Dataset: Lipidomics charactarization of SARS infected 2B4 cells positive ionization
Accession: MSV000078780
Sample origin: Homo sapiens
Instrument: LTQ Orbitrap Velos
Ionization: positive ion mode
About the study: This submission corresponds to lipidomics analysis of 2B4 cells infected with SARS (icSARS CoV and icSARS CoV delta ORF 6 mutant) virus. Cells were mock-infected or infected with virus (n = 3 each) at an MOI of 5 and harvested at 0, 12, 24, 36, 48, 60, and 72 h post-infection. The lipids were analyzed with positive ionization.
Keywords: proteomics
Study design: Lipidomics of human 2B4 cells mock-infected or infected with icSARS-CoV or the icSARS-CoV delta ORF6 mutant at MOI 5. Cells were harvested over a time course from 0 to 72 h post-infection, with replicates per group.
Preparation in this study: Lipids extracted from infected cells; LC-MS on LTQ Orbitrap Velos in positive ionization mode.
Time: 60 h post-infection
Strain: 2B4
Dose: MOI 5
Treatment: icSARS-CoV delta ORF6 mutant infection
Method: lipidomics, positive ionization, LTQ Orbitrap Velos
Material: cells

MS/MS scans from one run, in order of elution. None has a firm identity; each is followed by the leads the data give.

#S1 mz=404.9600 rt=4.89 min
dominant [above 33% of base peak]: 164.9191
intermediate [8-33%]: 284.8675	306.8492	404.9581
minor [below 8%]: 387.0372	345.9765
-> Reads as inorganic or metal-containing ion. Estimated probability 0.65.

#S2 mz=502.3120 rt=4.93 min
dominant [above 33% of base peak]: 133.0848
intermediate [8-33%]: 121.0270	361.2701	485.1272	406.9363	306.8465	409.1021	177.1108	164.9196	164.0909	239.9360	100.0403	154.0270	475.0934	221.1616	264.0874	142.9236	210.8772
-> By mass alone: 133.0848 C6H13O3+. Often a marker: 133.0848 (polyethylene glycol unit); isomers are possible. Formula candidates: C29H44NO6+ 0.17. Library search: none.

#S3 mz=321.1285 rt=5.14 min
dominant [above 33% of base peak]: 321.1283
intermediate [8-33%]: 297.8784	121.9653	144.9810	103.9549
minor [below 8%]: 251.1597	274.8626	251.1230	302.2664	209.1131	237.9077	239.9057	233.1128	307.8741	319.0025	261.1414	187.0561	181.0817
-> Best ion formula, uncertain: C15H22NaO6+. This scan alone may not settle the call.

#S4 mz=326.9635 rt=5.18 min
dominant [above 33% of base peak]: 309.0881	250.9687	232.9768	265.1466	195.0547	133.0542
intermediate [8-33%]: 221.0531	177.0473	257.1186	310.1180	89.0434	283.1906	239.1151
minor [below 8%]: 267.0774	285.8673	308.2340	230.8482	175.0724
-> Reads as inorganic or metal-containing ion. This scan alone may not settle the call. Estimated probability 0.78.

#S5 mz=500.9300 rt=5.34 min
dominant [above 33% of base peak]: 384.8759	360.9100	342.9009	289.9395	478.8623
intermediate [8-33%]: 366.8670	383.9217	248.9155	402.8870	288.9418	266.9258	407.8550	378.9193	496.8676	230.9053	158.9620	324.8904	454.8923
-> Reads as inorganic or metal-containing ion. Estimated probability 0.80.

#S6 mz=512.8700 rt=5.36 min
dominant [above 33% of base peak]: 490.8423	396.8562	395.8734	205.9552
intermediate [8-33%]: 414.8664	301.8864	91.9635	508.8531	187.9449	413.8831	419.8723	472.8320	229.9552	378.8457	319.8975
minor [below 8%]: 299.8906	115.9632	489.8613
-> Reads as inorganic or metal-containing ion. Estimated probability 0.80.

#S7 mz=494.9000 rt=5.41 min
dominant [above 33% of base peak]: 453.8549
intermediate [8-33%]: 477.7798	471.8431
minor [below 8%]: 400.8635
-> Reads as inorganic or metal-containing ion. This scan alone may not settle the call. Estimated probability 0.78.

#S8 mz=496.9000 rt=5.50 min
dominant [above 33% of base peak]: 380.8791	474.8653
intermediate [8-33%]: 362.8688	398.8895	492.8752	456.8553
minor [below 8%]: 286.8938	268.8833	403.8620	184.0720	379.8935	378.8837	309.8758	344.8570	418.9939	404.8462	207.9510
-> Reads as inorganic or metal-containing ion. Estimated probability 0.80.

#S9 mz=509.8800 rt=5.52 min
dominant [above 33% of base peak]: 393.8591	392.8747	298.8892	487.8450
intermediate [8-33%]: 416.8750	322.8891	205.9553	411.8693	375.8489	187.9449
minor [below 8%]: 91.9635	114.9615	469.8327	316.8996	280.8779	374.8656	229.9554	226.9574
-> Reads as inorganic or metal-containing ion. Estimated probability 0.80.

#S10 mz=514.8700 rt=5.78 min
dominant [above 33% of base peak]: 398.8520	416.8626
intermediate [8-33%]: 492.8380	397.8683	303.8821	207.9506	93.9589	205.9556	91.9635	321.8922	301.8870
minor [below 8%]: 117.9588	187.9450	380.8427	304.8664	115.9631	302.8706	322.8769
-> Reads as inorganic or metal-containing ion. Estimated probability 0.80.

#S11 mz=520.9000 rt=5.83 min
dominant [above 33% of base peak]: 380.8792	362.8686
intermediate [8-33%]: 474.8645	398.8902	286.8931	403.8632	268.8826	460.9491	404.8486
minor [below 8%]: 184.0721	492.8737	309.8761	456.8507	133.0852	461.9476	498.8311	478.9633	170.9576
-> Reads as inorganic or metal-containing ion. Estimated probability 0.80.

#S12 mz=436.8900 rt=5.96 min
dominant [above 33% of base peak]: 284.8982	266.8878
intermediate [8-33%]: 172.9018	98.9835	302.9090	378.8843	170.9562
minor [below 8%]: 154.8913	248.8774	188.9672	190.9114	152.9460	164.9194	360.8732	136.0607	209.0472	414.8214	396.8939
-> Reads as inorganic or metal-containing ion. Estimated probability 0.80.

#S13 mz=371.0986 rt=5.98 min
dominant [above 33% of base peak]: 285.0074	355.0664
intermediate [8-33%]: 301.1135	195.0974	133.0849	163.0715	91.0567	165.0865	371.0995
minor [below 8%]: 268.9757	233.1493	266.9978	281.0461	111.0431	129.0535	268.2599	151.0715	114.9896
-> Reads as siloxane background ion. This scan alone may not settle the call. Estimated probability 0.93.

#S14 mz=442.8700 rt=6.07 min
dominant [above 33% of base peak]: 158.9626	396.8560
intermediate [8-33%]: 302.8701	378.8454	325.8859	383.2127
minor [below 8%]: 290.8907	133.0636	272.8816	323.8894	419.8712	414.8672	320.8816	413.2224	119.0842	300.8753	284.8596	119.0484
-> Reads as inorganic or metal-containing ion. Estimated probability 0.80.

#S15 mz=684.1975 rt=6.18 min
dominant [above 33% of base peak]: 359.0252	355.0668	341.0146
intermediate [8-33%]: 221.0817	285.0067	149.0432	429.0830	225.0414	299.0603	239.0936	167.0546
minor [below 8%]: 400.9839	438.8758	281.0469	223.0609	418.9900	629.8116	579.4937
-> Reads as siloxane background ion. Estimated probability 0.95.

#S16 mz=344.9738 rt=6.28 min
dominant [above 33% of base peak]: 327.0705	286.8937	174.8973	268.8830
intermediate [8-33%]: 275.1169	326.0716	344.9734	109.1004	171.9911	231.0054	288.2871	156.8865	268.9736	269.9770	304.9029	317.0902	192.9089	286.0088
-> By mass alone: 109.1004 C8H13+. No formula scored well. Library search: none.

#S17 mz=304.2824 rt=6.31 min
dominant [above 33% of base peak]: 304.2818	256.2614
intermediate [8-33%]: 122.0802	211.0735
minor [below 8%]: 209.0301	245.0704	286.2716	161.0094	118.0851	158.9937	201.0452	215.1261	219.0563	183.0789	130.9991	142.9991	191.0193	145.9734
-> By mass alone: 122.0802 C4H12NO3+, 118.0851 C5H12NO2+. No formula scored well. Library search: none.

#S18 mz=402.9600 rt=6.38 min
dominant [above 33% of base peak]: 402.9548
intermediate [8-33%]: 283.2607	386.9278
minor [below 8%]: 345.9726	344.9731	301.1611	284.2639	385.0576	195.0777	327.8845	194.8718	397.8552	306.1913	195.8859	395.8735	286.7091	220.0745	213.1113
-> Reads as inorganic or metal-containing ion. This scan alone may not settle the call. Estimated probability 0.56.

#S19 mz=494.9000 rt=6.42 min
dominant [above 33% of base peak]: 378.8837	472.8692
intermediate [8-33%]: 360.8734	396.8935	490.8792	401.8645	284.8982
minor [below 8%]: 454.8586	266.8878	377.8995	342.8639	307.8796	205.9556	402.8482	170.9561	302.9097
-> Reads as inorganic or metal-containing ion. Estimated probability 0.80.

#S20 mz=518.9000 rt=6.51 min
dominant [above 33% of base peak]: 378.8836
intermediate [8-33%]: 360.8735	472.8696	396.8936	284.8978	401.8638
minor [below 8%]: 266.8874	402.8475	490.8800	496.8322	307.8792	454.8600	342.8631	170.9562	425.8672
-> Reads as inorganic or metal-containing ion. Estimated probability 0.80.

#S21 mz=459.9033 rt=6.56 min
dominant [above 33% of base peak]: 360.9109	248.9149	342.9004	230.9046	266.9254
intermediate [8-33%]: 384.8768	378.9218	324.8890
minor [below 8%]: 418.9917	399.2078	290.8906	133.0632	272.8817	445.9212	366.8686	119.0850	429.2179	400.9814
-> Reads as inorganic or metal-containing ion. Estimated probability 0.80.

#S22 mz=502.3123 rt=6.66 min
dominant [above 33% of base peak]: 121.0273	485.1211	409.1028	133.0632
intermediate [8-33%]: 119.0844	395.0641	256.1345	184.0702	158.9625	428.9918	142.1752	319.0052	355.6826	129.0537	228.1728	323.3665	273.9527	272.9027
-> By mass alone: 129.0537 C6H9O3+, 119.0844 C9H11+. No formula scored well. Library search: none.

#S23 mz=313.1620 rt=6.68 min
dominant [above 33% of base peak]: 195.1366 [C12H19O2+ (loss of C4H6O4)]
intermediate [8-33%]: 313.1602 [precursor]
minor [below 8%]: 109.1004 [C8H13+]	295.1301	151.1472 [C11H19+ (loss of C5H6O6)]	149.1313 [C11H17+ (loss of C5H8O6)]	139.0745 [C8H11O2+ (loss of C8H14O4)]	95.0851	193.1576	295.0924	120.0464	167.1415	284.9702
-> Best ion formula, uncertain: C16H25O6+. Estimated probability 0.69.

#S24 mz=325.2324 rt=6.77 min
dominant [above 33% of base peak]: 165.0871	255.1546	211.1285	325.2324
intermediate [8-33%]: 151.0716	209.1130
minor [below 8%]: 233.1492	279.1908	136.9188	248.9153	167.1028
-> Formula candidates: C17H34NaO4+ 0.19. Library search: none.

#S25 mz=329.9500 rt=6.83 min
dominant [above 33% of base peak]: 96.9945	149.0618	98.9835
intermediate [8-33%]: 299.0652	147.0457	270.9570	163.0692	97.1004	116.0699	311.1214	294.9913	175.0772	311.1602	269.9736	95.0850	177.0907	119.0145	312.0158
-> By mass alone: 116.0699 C5H10NO2+, 97.1004 C7H13+, 95.0850 C7H11+. No formula scored well. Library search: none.
